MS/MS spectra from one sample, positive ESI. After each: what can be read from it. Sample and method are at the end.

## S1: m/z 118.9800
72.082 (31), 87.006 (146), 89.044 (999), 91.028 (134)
Likely inorganic or metal-containing ion. This scan alone may not settle the call. Elutes at 10.9 min.

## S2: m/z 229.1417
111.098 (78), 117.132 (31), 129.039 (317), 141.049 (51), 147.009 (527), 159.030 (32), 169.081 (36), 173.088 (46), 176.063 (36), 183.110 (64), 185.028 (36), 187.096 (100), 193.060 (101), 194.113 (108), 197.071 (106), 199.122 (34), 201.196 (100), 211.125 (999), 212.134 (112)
Best ion formula, uncertain: C12H21O4+. This scan alone may not settle the call. Some main peaks are unassigned, so the spectrum may be mixed. Elutes at 11.0 min.

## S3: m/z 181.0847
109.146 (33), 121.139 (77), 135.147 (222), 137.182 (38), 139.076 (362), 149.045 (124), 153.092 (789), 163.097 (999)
Best ion formula, uncertain: C10H13O3+. This scan alone may not settle the call. Some main peaks are unassigned, so the spectrum may be mixed. Elutes at 11.2 min.

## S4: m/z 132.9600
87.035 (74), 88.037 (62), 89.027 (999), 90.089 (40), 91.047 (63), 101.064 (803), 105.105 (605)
Likely inorganic or metal-containing ion. This scan alone may not settle the call. Elutes at 11.3 min.

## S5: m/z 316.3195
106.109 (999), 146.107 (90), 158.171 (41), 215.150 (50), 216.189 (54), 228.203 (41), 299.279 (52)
Best ion formula, uncertain: C19H42NO2+. This scan alone may not settle the call. Some main peaks are unassigned, so the spectrum may be mixed. Elutes at 11.3 min.

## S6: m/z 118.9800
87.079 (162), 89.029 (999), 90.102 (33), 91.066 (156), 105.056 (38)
Likely inorganic or metal-containing ion. This scan alone may not settle the call. Elutes at 11.5 min.

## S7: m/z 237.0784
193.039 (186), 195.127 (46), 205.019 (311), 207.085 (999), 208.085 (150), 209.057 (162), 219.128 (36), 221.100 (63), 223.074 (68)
Likely siloxane background ion. This scan alone may not settle the call. Elutes at 11.5 min.

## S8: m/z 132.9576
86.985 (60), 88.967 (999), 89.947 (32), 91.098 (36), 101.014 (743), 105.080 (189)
Likely inorganic or metal-containing ion. This scan alone may not settle the call. Elutes at 11.6 min.

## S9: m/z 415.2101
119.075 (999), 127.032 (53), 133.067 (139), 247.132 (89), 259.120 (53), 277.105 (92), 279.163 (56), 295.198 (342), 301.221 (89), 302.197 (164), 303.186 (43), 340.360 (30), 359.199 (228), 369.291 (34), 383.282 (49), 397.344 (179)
Best ion formula, uncertain: C24H31O6+. This scan alone may not settle the call. Some main peaks are unassigned, so the spectrum may be mixed. Elutes at 11.6 min.

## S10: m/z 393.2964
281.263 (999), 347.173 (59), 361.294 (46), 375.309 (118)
Best ion formula, uncertain: C22H42NaO4+. This ion alone may not settle the call. Some main peaks are unassigned, so the spectrum may be mixed. Elutes at 11.7 min.

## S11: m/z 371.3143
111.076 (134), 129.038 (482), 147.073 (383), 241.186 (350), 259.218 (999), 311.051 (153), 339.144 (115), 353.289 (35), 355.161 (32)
Best ion formula, uncertain: C22H43O4+. This scan alone may not settle the call. Some main peaks are unassigned, so the spectrum may be mixed. Elutes at 11.7 min.

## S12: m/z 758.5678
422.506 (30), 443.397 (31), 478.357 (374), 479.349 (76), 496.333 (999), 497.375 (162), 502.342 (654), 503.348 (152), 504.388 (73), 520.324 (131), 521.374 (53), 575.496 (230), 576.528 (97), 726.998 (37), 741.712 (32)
Best ion formula, uncertain: C42H81NO8P+. This scan alone may not settle the call. Elutes at 11.7 min.

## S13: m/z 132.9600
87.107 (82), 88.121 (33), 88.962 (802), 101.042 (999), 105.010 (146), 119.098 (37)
Likely inorganic or metal-containing ion. This scan alone may not settle the call. Elutes at 11.8 min.

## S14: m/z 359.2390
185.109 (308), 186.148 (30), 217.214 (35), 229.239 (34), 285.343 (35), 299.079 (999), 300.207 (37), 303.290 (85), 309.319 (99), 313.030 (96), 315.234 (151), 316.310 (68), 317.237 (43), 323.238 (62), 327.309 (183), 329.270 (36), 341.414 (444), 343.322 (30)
Likely siloxane background ion. This scan alone may not settle the call. Elutes at 11.8 min.

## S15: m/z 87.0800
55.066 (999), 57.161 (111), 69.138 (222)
Best ion formula, uncertain: C5H11O+. This scan alone may not settle the call. Some main peaks are unassigned, so the spectrum may be mixed. Elutes at 11.9 min.

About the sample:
Organism: Homo sapiens
MS platform: LTQ Orbitrap Velos (Thermo Scientific)
Preparation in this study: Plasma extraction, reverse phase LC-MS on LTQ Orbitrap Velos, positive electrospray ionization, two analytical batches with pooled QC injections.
Material: maternal plasma
Dataset: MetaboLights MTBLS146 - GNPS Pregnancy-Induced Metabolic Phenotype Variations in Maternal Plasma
Tags: Homo sapiens
